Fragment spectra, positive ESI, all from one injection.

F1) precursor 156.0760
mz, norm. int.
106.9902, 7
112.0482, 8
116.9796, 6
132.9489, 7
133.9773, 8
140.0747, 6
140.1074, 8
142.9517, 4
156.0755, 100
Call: Best ion formula, uncertain: C6H10N3O2+. A better scan would help confirm this. Retention 0.6 min.

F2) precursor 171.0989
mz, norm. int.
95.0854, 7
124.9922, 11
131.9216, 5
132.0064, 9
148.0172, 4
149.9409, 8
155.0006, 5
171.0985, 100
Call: Best ion formula, uncertain: C7H16NaO3+. A better scan would help confirm this. Retention 1.9 min.

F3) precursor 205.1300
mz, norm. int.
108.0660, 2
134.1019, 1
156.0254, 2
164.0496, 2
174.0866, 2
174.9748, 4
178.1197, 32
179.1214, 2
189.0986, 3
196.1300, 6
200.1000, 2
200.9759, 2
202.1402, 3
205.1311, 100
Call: Mass differences fit HCN to 178.1197. Ion formula C10H18N2NaO+; adduct and structure open. A better scan would help confirm this. Estimated probability 0.92. Retention 2.8 min.

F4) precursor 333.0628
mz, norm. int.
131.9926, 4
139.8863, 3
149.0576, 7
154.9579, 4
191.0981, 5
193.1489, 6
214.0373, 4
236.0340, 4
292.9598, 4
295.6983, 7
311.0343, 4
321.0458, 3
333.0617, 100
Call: Ion formula C12H14N4NaO4S+; adduct and structure open. Another ion of the same compound would help confirm this. Retention 2.9 min.

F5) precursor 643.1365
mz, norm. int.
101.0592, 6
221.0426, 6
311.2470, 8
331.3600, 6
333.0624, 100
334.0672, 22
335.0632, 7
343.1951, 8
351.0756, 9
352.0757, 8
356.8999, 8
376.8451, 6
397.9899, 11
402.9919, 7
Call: [2M+Na]+ of C12H14N4O4S, probably Sulfadimethoxine, COc1cc(NS(=O)(=O)c2ccc(N)cc2)nc(OC)n1. Likely class: Benzene and substituted derivatives. Another ion of the same compound would help confirm this. Estimated probability 0.74. Retention 2.9 min.

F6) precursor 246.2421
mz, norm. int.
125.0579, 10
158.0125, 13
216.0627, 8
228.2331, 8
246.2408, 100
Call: Best ion formula, uncertain: C14H32NO2+. A better scan would help confirm this. Retention 3.1 min.

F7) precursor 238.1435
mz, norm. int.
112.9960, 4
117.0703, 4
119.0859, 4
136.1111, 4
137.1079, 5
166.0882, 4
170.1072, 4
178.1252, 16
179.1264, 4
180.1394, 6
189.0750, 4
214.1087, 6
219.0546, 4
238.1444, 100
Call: Ion formula C13H20NO3+; adduct and structure open. A better scan would help confirm this. Retention 3.4 min.

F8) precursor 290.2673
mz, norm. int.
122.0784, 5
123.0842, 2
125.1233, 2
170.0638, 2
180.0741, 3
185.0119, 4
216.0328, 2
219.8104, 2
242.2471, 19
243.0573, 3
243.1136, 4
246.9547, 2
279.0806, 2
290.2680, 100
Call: Best ion formula, uncertain: C16H36NO3+. A better scan would help confirm this. Retention 3.6 min.

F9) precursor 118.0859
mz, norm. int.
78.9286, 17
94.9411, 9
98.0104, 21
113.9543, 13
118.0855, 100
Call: Ion formula C5H12NO2+; adduct and structure open. Retention 5.4 min.

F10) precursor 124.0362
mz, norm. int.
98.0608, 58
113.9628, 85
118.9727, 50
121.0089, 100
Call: Reads as inorganic or metal-containing ion. A better scan would help confirm this. Estimated probability 0.70. Retention 6.7 min.

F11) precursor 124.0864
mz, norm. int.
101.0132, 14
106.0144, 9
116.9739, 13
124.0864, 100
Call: Best ion formula, uncertain: C6H10N3+. Retention 7.2 min.

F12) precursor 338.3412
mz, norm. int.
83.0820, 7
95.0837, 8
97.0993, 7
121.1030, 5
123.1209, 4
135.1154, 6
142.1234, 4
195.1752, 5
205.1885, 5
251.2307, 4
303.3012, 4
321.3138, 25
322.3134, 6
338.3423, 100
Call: Mass differences fit NH3 to 321.3138. Ion formula C22H44NO+; adduct and structure open. A better scan would help confirm this. Retention 7.8 min.

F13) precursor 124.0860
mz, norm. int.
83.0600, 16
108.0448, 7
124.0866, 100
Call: Best ion formula, uncertain: C6H10N3+. A better scan would help confirm this. Estimated probability 0.87. Retention 8.2 min.

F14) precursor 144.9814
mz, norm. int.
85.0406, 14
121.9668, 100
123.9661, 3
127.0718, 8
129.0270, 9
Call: C2H7ClO3P+; most likely C2H6ClO3P as [M+H]+. No structure assigned. Much of the strong signal is not assigned to this ion. Retention 8.2 min.

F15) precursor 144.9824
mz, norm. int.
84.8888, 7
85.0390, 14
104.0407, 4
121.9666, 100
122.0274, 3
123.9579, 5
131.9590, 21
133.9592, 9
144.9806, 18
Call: Reads as inorganic or metal-containing ion. Estimated probability 0.80. Retention 8.9 min.

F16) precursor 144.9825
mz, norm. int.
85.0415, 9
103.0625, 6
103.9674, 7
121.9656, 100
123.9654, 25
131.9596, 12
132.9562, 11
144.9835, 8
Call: Reads as inorganic or metal-containing ion. Estimated probability 0.80. Retention 9.6 min.

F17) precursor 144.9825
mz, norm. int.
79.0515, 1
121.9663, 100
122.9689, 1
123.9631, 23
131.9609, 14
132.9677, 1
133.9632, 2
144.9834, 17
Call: Reads as inorganic or metal-containing ion. Estimated probability 0.80. Retention 10.0 min.

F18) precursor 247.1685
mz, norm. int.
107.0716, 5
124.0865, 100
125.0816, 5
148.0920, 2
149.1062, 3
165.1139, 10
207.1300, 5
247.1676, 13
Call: Peaks explained: 165.1139 C8H13N4+, 125.0816 C5H9N4+, 124.0865 C6H10N3+. Best ion formula, uncertain: C12H19N6+. Estimated probability 0.70. Retention 10.0 min.

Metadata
Mass spectrometer: maXis
Method: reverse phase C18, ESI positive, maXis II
Run type: blank
Study: twin study
Repository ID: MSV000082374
